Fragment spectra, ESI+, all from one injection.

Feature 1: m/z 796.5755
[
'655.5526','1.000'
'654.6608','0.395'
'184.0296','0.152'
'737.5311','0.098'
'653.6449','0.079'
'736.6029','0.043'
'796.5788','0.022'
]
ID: Best ion formula, uncertain: C45H81NO8P+. The selected precursor is its M+2 isotope peak. tR 1295 s.

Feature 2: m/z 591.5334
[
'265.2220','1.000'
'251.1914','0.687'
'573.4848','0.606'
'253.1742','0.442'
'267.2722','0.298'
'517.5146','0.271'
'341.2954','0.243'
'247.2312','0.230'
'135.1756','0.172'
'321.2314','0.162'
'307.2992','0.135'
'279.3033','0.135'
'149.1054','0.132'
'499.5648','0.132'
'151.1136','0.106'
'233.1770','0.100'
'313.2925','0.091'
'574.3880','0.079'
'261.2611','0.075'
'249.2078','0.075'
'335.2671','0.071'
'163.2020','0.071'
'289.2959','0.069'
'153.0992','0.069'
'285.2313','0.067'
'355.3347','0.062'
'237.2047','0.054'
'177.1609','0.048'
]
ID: Best ion formula, uncertain: C38H71O4+. tR 1298 s.

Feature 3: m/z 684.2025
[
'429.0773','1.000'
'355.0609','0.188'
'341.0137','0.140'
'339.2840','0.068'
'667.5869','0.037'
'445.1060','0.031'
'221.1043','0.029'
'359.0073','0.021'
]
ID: Reads as siloxane background ion. A better scan would help confirm this. tR 1303 s.

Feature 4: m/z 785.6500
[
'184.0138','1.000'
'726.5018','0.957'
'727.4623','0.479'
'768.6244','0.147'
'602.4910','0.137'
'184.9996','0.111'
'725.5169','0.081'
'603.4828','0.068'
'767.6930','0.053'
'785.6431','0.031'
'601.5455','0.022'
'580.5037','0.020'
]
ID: Composition C45H90N2O6P+; not identified further. A better scan would help confirm this. Much of the strong signal is not assigned to this ion. tR 1315 s.

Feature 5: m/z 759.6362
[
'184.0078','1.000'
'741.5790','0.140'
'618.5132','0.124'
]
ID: Composition C43H88N2O6P+; not identified further. A better scan would help confirm this. tR 1319 s.

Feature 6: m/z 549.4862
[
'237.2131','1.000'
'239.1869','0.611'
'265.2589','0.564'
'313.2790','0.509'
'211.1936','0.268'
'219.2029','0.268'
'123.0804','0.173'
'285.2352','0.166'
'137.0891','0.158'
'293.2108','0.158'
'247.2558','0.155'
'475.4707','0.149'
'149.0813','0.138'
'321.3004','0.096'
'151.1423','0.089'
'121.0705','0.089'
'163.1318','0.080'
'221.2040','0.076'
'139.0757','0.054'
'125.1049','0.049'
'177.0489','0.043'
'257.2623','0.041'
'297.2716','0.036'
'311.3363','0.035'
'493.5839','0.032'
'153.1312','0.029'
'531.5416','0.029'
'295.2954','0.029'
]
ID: Composition C35H65O4+; not identified further. A better scan would help confirm this. tR 1319 s.

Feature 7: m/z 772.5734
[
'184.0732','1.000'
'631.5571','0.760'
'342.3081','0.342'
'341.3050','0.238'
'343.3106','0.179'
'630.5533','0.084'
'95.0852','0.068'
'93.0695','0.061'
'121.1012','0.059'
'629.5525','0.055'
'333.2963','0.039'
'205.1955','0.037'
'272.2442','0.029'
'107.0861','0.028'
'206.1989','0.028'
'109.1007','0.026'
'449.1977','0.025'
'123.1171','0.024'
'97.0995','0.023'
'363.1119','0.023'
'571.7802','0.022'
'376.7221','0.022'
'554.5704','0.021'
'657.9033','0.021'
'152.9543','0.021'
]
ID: Best ion formula, uncertain: C43H81NO8P+. The selected precursor is its M+2 isotope peak. tR 1323 s.

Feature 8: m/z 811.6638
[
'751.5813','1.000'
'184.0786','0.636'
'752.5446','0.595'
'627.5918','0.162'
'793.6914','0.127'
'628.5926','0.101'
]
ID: Best ion formula, uncertain: C47H92N2O6P+. A better scan would help confirm this. Much of the strong signal is not assigned to this ion. tR 1325 s.

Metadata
Sample origin: Homo sapiens
Mass spectrometer: LTQ Orbitrap Velos
Time: 48 h post infection
Strain: Huh7 cell line
Method: positive ion mode lipidomics, LC-MS/MS
Treatment: Zika virus infection
Material: cultured cells (lipid extract)
Project: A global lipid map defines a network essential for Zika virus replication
